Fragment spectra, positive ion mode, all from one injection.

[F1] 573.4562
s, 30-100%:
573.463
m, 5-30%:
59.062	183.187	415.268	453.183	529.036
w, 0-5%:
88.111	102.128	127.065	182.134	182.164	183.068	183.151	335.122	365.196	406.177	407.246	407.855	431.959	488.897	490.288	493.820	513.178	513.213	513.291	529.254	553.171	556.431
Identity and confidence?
Precursor loses NH3 to 556.431. Fragments with one fitting formula: 102.128 C6H16N+, 88.111 C5H14N+. RT 17.8 min.

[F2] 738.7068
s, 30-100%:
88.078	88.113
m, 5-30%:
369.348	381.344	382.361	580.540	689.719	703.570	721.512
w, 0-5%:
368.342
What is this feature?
Ion formula probably C50H92NO2+. This scan alone may not settle the call. RT 10.9 min.

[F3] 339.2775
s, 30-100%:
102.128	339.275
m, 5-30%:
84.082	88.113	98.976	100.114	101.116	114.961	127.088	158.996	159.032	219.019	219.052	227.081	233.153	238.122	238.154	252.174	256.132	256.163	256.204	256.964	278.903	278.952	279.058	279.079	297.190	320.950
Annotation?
Fragments with one fitting formula: 127.088 C6H11N2O+, 102.128 C6H16N+. RT 14.0 min.

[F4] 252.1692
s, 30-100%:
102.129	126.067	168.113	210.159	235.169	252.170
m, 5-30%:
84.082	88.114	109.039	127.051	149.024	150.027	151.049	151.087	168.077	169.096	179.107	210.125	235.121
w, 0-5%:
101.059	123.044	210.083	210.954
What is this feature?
Precursor loses C2H2O to 210.159. Fragments with one fitting formula: 168.113 C8H14N3O+, 168.077 C7H10N3O2+, 109.039 C5H5N2O+, 102.129 C6H16N+. Ranked ion formulas (unconfirmed): C13H22N3O2+ 0.14. RT 16.9 min.

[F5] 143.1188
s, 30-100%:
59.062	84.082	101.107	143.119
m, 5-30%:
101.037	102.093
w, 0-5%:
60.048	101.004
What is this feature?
Ion C7H15N2O+, likely [M+H]+ of C7H14N2O; structure open. (p = 0.83). RT 18.3 min.
Peaks:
- 84.082: C5H10N+ loss of C2H5NO
- 101.107: C5H13N2+ loss of C2H2O
- 143.119: C7H15N2O+ (precursor)

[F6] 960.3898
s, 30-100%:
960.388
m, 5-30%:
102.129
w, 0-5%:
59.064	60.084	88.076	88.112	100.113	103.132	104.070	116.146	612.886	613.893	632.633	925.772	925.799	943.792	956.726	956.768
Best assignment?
Fragments with one fitting formula: 88.112 C5H14N+, 88.076 C4H10NO+. RT 10.4 min.

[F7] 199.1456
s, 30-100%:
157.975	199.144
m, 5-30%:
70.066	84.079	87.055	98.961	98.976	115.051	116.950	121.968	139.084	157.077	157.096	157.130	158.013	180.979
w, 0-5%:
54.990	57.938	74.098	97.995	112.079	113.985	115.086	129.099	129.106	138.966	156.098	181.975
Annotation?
Fragments with one fitting formula: 87.055 C3H7N2O+, 70.066 C4H8N+. Commonly read as 70.066 (proline immonium), though other structures fit. RT 11.5 min.

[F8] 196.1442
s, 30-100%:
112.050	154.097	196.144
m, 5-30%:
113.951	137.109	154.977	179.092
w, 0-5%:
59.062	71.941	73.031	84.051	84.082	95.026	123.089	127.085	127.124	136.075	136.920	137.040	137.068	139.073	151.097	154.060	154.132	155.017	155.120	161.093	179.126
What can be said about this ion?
Ion formula probably C10H18N3O+. This ion alone may not settle the call. (p = 0.85). RT 18.0 min.
Peaks:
- 112.050: C4H6N3O+ loss of C6H12
- 127.124: C7H15N2+ loss of C3H3NO
- 154.097: C7H12N3O+ loss of C3H6
- 196.144: C10H18N3O+ (precursor)

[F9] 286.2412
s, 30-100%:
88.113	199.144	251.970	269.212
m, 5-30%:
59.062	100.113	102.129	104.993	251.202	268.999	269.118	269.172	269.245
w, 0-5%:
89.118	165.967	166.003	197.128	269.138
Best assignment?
Unassigned. RT 12.6 min.

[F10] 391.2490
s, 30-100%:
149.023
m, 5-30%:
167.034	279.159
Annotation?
Ranked ion formulas (unconfirmed): C23H35O5+ 0.70. Top candidate: [M+H]+ of C23H34O5. Under C23H35O5+: fragments: 279.159 C16H23O4+, 167.034 C8H7O4+, 149.023 C8H5O3+. RT 13.7 min.

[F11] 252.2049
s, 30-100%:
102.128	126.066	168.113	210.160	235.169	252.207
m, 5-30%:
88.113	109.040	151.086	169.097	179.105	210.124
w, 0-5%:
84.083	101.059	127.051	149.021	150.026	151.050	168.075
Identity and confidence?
Fragments with one fitting formula: 168.113 C8H14N3O+, 126.066 C5H8N3O+, 102.128 C6H16N+, 88.113 C5H14N+. RT 14.3 min.

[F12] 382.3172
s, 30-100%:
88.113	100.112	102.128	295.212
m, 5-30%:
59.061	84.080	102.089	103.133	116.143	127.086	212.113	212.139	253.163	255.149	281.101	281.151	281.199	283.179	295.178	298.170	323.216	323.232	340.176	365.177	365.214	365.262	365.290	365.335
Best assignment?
Fragments with one fitting formula: 116.143 C7H18N+, 102.128 C6H16N+, 100.112 C6H14N+, 84.080 C5H10N+, 59.061 C2H7N2+. RT 15.0 min.

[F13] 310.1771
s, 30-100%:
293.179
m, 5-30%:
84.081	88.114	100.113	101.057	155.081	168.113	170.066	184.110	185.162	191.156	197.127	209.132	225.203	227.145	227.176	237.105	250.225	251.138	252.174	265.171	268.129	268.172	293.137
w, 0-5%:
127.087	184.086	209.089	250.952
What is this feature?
Fragments with one fitting formula: 168.113 C8H14N3O+, 100.113 C6H14N+, 84.081 C5H10N+. RT 18.3 min.

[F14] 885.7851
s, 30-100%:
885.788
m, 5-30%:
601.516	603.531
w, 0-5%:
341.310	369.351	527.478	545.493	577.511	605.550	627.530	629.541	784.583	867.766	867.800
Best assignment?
Ion formula probably C57H105O6+. RT 10.6 min.
Peaks:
- 369.351: C27H45+
- 545.493: C36H65O3+
- 601.516: C39H69O4+
- 603.531: C39H71O4+
- 605.550: C39H73O4+
- 885.788: C57H105O6+ (precursor)

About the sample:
Organism or sample type: Homo sapiens
Study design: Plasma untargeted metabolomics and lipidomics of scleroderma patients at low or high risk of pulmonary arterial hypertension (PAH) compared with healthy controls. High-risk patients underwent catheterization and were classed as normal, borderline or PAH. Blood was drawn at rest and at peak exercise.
Treatment: peak exercise
Method: reversed-phase LC-MS, positive mode, QTOF
Material: plasma
Clinical group: scleroderma with PAH
Title: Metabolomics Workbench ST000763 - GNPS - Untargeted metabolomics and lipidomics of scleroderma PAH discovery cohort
